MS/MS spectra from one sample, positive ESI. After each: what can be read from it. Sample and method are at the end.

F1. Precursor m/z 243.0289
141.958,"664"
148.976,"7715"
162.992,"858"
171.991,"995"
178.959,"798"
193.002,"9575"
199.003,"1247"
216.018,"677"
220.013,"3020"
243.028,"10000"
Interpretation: Reads as metal adduct ion. Confidence 0.58. Eluted at 67 s.

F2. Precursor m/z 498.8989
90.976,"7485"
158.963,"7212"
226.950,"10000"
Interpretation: Likely salt cluster ion: C7H3O10F6Na6+. Confidence 0.96. Eluted at 66 s.

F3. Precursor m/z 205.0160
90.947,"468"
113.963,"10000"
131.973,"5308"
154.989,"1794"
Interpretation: Reads as inorganic or metal-containing ion. Confidence 0.80. Eluted at 69 s.

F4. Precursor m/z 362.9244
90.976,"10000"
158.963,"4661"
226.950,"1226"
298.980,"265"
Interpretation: Likely salt cluster ion: C5H5O10Na6+. Confidence 0.94. Eluted at 65 s.

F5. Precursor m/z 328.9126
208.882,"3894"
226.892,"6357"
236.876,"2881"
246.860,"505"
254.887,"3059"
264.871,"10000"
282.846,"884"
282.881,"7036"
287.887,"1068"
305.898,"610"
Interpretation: Reads as inorganic or metal-containing ion. Confidence 0.80. Eluted at 69 s.

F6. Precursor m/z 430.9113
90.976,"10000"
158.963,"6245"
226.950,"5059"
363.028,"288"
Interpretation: Likely salt cluster ion: C6H6O12Na7+. Confidence 0.84. Eluted at 65 s.

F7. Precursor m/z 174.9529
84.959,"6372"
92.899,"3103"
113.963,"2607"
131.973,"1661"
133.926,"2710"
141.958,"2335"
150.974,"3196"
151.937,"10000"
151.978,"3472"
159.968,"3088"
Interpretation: Reads as inorganic or metal-containing ion. Confidence 0.80. Eluted at 69 s.

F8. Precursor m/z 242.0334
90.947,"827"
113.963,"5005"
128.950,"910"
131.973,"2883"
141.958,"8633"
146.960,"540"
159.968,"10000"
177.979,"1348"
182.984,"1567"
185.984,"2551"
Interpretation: Reads as inorganic or metal-containing ion. Confidence 0.80. Eluted at 70 s.

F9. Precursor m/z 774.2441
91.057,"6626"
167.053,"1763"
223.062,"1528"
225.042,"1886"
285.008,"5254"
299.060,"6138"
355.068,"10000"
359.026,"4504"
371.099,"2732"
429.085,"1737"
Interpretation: Reads as siloxane background ion. Confidence 0.95. Eluted at 65 s.

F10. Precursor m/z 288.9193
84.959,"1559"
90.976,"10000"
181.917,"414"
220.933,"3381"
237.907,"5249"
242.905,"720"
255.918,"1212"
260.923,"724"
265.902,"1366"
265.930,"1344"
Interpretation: Reads as inorganic or metal-containing ion. Confidence 0.80. Eluted at 67 s.

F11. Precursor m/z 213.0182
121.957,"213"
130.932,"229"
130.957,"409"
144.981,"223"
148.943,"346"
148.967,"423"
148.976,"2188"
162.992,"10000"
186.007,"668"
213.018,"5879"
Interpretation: Reads as inorganic or metal-containing ion. A better scan would help confirm this. Confidence 0.72. Eluted at 66 s.

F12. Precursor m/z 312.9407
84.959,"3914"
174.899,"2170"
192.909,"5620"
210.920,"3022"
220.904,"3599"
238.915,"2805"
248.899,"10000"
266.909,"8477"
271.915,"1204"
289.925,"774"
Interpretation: Reads as inorganic or metal-containing ion. Confidence 0.80. Eluted at 69 s.

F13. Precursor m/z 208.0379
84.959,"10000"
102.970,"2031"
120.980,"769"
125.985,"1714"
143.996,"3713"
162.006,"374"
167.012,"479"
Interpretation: Likely calcium adduct ion: CaC7H10N3O2+. Confidence 0.80. Eluted at 68 s.

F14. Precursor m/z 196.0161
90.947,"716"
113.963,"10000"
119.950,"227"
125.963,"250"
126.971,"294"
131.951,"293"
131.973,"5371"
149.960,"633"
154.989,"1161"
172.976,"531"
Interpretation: Reads as inorganic or metal-containing ion. Confidence 0.80. Eluted at 68 s.

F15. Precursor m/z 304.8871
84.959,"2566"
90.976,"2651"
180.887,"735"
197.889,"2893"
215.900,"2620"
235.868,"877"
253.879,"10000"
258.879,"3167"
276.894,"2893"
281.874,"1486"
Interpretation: Reads as inorganic or metal-containing ion. Confidence 0.80. Eluted at 70 s.

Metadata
Instrument: Q Exactive
Study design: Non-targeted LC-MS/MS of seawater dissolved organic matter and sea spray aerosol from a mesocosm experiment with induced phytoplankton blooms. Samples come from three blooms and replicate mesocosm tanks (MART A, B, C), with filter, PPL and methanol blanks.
Run type: blank
Title: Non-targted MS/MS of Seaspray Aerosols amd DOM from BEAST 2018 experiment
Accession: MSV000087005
